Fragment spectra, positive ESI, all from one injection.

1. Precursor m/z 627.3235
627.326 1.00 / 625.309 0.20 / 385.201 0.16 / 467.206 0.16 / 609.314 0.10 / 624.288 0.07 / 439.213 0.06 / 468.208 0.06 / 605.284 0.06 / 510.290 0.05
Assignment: Mass differences fit H2O to 609.314. Ranked ion formulas (unconfirmed): C34H47N2O9+ (78% of fragment height). Retention 226 s.

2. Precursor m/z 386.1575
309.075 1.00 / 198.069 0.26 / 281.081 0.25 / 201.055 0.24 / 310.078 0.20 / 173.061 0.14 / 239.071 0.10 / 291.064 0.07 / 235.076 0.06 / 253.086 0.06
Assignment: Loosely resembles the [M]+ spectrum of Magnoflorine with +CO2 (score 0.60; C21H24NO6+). Retention 297 s.

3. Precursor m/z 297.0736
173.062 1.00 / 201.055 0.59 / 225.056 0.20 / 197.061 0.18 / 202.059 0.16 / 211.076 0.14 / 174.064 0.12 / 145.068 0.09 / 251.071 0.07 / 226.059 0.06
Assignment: Mass differences fit C3H2O3 to 211.076. Ranked ion formulas (unconfirmed): C9H17N2O7S+ (96% of fragment height). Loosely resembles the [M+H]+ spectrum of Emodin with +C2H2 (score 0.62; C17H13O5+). Retention 303 s.

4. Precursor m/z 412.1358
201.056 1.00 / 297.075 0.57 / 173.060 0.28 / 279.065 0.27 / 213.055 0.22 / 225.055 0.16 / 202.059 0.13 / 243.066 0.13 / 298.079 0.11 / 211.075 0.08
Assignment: Ranked ion formulas (unconfirmed): C20H23NNaO7+ (100% of fragment height); C15H27NO10P+ (100% of fragment height). Retention 337 s.

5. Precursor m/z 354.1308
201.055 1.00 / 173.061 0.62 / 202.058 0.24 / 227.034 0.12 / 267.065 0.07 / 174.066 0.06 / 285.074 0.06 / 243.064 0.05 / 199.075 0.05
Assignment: Ranked ion formulas (unconfirmed): C18H21NNaO5+ (100% of fragment height). Retention 348 s.

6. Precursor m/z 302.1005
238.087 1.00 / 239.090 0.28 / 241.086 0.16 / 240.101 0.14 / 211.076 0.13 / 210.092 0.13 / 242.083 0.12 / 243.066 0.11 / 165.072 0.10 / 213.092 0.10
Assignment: Likely metal adduct ion. Estimated probability 0.71. Retention 402 s.

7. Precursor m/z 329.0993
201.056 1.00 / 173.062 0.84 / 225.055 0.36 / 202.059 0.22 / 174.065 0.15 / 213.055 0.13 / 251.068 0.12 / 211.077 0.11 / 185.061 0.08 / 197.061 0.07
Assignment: Ranked ion formulas (unconfirmed): C16H18NaO6+ (100% of fragment height). Retention 420 s.

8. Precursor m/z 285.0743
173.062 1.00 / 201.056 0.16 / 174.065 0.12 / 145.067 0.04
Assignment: No annotation. Retention 425 s.

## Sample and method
Organism: Streptomyces
MS platform: Bruker maXis ESI Quadrupole TOF
Medium: YPM agar
Extract: methanol, solid phase extraction
Material: agar culture extract
Accession: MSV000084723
